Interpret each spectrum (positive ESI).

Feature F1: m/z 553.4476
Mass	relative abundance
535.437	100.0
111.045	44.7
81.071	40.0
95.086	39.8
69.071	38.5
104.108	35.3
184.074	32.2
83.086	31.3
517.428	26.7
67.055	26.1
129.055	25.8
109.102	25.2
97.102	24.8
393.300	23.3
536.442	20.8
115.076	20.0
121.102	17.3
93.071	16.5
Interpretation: Precursor loses H2O to 535.437, 2 H2O to 517.428. Small ions: 121.102 C9H13+, 109.102 C8H13+, 104.108 C5H14NO+, 97.102 C7H13+, 95.086 C7H11+, 93.071 C7H9+, 83.086 C6H11+, 81.071 C6H9+, 69.071 C5H9+, 67.055 C5H7+. Possible markers: 104.108 (choline). Observed at 6.7 min.

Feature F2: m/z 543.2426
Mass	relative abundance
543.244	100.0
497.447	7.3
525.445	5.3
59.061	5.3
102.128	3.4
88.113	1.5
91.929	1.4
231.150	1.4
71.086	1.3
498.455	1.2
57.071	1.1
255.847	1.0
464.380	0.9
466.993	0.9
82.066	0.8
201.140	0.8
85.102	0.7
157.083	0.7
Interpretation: Small ions: 102.128 C6H16N+, 88.113 C5H14N+, 85.102 C6H13+, 82.066 C5H8N+, 71.086 C5H11+, 59.061 C2H7N2+, 57.071 C4H9+. Observed at 6.8 min.

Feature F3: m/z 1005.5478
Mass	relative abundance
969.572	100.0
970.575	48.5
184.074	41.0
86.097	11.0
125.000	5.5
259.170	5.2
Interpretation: Precursor loses HCl to 969.572. Small ions: 86.097 C5H12N+. Observed at 6.7 min.

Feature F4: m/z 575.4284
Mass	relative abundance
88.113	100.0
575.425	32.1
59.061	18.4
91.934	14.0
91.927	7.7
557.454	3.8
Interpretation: Small ions: 88.113 C5H14N+, 59.061 C2H7N2+. Observed at 6.9 min.

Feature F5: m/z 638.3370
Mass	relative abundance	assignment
621.312	100.0	C33H51O7P2+ (loss of NH3)
223.052	75.2
509.186	47.5	C25H35O7P2+
279.115	32.0
453.123	27.1	C21H27O7P2+
565.249	23.9	C29H43O7P2+ (loss of C4H11N)
622.315	23.8
57.071	22.7	C4H9+
271.206	15.8	C19H27O+
241.063	12.4	C11H14O4P+
215.143	12.1	C15H19O+
335.178	11.9
510.189	8.7
159.081	7.9	C11H11O+
147.117	7.6	C11H15+
397.060	6.8	C17H19O7P2+
175.016	6.0	C6H8O4P+
297.126	5.1	C15H22O4P+
Interpretation: [M+NH4]+ of C33H50O7P2; best candidate, uncertain: CC(C)(C)c1ccc(OP2OCC3(CO2)COP(=O)(Oc2ccc(C(C)(C)C)cc2C(C)(C)C)OC3)c(C(C)(C)C)c1. Observed at 6.7 min.
Ranked candidates for C33H50O7P2 [M+NH4]+: CC(C)(C)c1ccc(OP2OCC3(CO2)COP(=O)(Oc2ccc(C(C)(C)C)cc2C(C)(C)C)OC3)c(C(C)(C)C)c1 (0.55) | something else (0.45)

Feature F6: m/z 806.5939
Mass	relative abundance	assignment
184.074	100.0	C5H15NO4P+
86.097	17.9	C5H12N+
125.000	8.6	C2H6O4P+
146.982	4.0
60.082	3.2
Interpretation: A weak lead: PC 35:1;O2, C43H84NO10P, [M+H]+. Observed at 6.7 min.

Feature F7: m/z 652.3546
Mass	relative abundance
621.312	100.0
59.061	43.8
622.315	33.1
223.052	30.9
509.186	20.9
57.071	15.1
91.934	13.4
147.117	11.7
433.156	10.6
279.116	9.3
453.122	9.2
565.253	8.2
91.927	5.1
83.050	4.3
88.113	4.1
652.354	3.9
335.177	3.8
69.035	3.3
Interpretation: Small ions: 59.061 C2H7N2+, 57.071 C4H9+. Observed at 6.8 min.

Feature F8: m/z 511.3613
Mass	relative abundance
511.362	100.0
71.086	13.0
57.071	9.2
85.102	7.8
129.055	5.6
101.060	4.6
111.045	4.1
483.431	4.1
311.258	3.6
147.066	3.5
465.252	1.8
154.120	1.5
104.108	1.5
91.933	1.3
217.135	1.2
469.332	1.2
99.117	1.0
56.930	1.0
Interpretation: Small ions: 104.108 C5H14NO+, 99.117 C7H15+, 85.102 C6H13+, 71.086 C5H11+, 57.071 C4H9+. Observed at 6.7 min.

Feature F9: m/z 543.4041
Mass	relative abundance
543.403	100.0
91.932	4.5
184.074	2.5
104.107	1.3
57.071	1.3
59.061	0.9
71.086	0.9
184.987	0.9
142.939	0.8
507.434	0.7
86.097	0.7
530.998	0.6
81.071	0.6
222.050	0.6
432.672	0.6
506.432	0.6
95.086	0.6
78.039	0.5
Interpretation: Small ions: 104.107 C5H14NO+, 95.086 C7H11+, 86.097 C5H12N+, 81.071 C6H9+, 71.086 C5H11+, 59.061 C2H7N2+, 57.071 C4H9+. Possible markers: 104.107 (choline). Observed at 6.6 min.

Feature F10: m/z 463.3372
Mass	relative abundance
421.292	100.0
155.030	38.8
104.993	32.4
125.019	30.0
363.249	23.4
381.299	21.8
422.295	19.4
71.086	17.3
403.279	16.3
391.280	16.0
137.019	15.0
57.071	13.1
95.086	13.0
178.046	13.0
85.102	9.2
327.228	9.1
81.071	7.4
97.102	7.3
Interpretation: Precursor loses C3H6 to 421.292. Small ions: 97.102 C7H13+, 95.086 C7H11+, 85.102 C6H13+, 81.071 C6H9+, 71.086 C5H11+, 57.071 C4H9+. Formula candidates: C25H52O3PS+ (score 0.48, explains 91%). Observed at 6.7 min.

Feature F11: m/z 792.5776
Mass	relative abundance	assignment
341.237	100.0
184.074	83.1	C5H15NO4P+
359.247	32.6
342.241	25.2
323.226	24.5
415.274	14.5
86.097	13.6	C5H12N+
756.568	10.2
397.263	8.3
360.251	7.3
755.577	6.9
125.000	6.5	C2H6O4P+
324.230	6.0
663.525	5.8	C40H71O7+
681.535	5.2
774.570	5.1	C42H81NO9P+ (loss of H2O)
682.540	4.9	C36H77NO8P+
416.277	4.5
Interpretation: C42H83NO10P+; most likely C42H82NO10P as [M+H]+. No structure assigned. Likely class: Glycerophospholipids. Observed at 6.6 min.

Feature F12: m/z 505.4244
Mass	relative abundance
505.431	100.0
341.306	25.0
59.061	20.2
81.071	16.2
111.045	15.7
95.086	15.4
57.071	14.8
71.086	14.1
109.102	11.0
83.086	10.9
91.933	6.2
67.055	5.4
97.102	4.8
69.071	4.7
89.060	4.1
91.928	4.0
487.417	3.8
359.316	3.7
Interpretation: Precursor loses H2O to 487.417. Small ions: 109.102 C8H13+, 97.102 C7H13+, 95.086 C7H11+, 89.060 C4H9O2+, 83.086 C6H11+, 81.071 C6H9+, 71.086 C5H11+, 69.071 C5H9+, 67.055 C5H7+, 59.061 C2H7N2+, 57.071 C4H9+. Possible markers: 89.060 (polyethylene glycol unit). Formula candidates: C27H57N2O6+ (score 0.10, explains 89%). Observed at 6.7 min.

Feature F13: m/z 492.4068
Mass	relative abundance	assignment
102.128	100.0	C6H16N+
59.061	15.9
88.113	10.2	C5H14N+
60.082	4.3	C3H10N+
Interpretation: Ion formula probably C30H54NO4+. Observed at 6.9 min.

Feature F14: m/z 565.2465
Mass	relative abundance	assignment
223.053	100.0
509.188	46.0	C25H35O7P2+ (loss of C4H8)
565.251	40.6	precursor
279.115	31.1
57.071	25.9	C4H9+
453.122	22.7	C21H27O7P2+
91.929	18.7
241.063	18.5	C11H14O4P+
215.143	18.5	C15H19O+
159.081	15.4	C11H11O+
271.206	15.0	C19H27O+
59.061	13.2
335.176	11.6	C12H33O6P2+
147.117	11.3	C11H15+
88.113	11.2
510.188	7.0
297.126	5.8	C15H22O4P+
95.086	5.6	C7H11+
Interpretation: Ion formula probably C29H43O7P2+. Observed at 6.8 min.

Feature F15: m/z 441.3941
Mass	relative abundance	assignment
59.061	100.0
71.086	45.4	C5H11+
129.055	40.7	C6H9O3+
101.060	37.8	C5H9O2+
57.071	35.0	C4H9+
111.045	34.7	C6H7O2+
147.065	30.8	C6H11O4+
85.102	24.2	C6H13+
91.932	15.5
311.258	6.8	C19H35O3+
55.055	6.5	C4H7+
83.050	6.5	C5H7O+
88.113	5.8
87.045	5.4	C4H7O2+
119.085	3.8
113.133	3.4
115.076	3.4
177.011	3.3
Interpretation: C27H53O4+; most likely C27H52O4 as [M+H]+. No structure assigned. Likely class: Fatty Acyls. Observed at 6.9 min.
Ranked candidates for C27H52O4 [M+H]+: CCCCCCCCCCCCCOC(=O)CCCCC(=O)OCCCCCCCC (in silico) (0.14) | something else (0.86)

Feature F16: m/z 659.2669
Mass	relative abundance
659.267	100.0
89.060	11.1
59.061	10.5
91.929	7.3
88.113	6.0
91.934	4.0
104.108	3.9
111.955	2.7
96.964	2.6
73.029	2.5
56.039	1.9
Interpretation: Ion formula probably C33H50KO7P2+. Another ion of the same compound would help confirm this. Observed at 6.9 min.

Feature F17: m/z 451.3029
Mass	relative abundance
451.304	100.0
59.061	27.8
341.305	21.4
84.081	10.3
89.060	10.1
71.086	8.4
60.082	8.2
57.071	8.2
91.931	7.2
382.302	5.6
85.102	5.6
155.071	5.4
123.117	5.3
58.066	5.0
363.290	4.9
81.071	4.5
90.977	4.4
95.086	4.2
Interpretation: Small ions: 123.117 C9H15+, 95.086 C7H11+, 89.060 C4H9O2+, 85.102 C6H13+, 84.081 C5H10N+, 81.071 C6H9+, 71.086 C5H11+, 60.082 C3H10N+, 59.061 C2H7N2+, 58.066 C3H8N+, 57.071 C4H9+. Possible markers: 89.060 (polyethylene glycol unit), 84.081 (lysine or pipecolate immonium). Observed at 6.8 min.

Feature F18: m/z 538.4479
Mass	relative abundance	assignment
521.421	100.0	C32H57O5+ (loss of NH3)
503.411	66.6	C32H55O4+ (loss of H2O + NH3)
95.086	46.2	C7H11+
81.071	41.4	C6H9+
69.071	34.1	C5H9+
83.086	28.6	C6H11+
67.055	27.9	C5H7+
101.060	27.8	C5H9O2+
109.102	25.6	C8H13+
111.045	24.2	C6H7O2+
522.424	22.4
97.102	22.1	C7H13+
223.170	18.8	C14H23O2+
391.359	18.5	C26H47O2+
119.086	18.4	C9H11+
55.055	17.5	C4H7+
133.101	16.2	C10H13+
129.055	16.1	C6H9O3+
Interpretation: Ion formula probably C32H60NO5+. This scan alone may not settle the call. Observed at 6.7 min.

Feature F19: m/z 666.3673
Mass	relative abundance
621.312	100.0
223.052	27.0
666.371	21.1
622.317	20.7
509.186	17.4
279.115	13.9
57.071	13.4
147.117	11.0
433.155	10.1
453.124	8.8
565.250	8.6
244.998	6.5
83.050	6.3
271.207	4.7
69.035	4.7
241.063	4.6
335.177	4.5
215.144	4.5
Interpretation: Precursor loses C2H7N to 621.312. Small ions: 147.117 C11H15+, 57.071 C4H9+. Observed at 6.8 min.

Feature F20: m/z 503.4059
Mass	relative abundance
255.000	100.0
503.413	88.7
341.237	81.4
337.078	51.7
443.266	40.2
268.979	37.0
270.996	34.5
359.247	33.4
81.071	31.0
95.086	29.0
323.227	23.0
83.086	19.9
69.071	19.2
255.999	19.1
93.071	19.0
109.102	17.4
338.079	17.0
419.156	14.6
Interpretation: Small ions: 109.102 C8H13+, 95.086 C7H11+, 93.071 C7H9+, 83.086 C6H11+, 81.071 C6H9+, 69.071 C5H9+. Observed at 6.7 min.

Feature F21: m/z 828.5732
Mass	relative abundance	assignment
645.509	100.0
828.576	59.2	precursor
86.097	42.0	C5H12N+
146.982	23.2	C2H5NaO4P+
646.513	22.8
769.493	18.4
184.074	17.3
91.928	16.5
91.935	8.8
770.502	5.0	C39H74NNaO10P+ (loss of C4H10)
71.074	4.9
59.061	3.9
67.055	3.5
783.516	3.4
289.734	3.1
81.070	3.1
Interpretation: A weak lead: PC 35:1;O2, C43H84NO10P, [M+Na]+. Observed at 6.8 min.

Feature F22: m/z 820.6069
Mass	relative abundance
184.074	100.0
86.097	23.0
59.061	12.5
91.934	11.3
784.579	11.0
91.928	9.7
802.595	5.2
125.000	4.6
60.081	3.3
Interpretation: Small ions: 86.097 C5H12N+, 59.061 C2H7N2+. Observed at 6.9 min.

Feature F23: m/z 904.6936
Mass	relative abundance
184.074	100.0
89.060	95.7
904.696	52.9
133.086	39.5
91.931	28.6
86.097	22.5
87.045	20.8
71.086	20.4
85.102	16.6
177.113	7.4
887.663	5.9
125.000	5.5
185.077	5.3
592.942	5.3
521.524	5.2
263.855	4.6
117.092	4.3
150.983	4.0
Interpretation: Small ions: 89.060 C4H9O2+, 87.045 C4H7O2+, 86.097 C5H12N+, 85.102 C6H13+, 71.086 C5H11+. Possible markers: 89.060 (polyethylene glycol unit). Observed at 6.8 min.

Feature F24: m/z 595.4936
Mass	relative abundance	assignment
59.061	100.0
81.071	96.7	C6H9+
577.484	82.6	C36H65O5+ (loss of H2O)
67.055	68.5	C5H7+
69.071	66.6	C5H9+
95.086	64.7	C7H11+
559.472	64.6	C36H63O4+ (loss of 2 H2O)
83.086	57.9	C6H11+
97.102	44.0	C7H13+
109.102	41.4	C8H13+
93.071	37.8	C7H9+
121.102	35.8	C9H13+
123.117	35.5	C9H15+
391.358	33.3	C26H47O2+
435.347	32.5	C27H47O4+
279.234	32.4	C18H31O2+
139.112	26.9	C9H15O+
107.086	25.1	C8H11+
Interpretation: Ion formula probably C36H67O6+. Observed at 6.8 min.

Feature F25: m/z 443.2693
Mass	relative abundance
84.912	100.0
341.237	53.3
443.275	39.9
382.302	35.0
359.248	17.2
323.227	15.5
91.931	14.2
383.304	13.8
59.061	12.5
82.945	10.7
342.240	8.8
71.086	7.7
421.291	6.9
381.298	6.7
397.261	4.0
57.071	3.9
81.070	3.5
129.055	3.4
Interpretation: Small ions: 71.086 C5H11+, 59.061 C2H7N2+. Observed at 6.7 min.

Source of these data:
Species: Homo sapiens
Acquired on: Q-Exactive
Preparation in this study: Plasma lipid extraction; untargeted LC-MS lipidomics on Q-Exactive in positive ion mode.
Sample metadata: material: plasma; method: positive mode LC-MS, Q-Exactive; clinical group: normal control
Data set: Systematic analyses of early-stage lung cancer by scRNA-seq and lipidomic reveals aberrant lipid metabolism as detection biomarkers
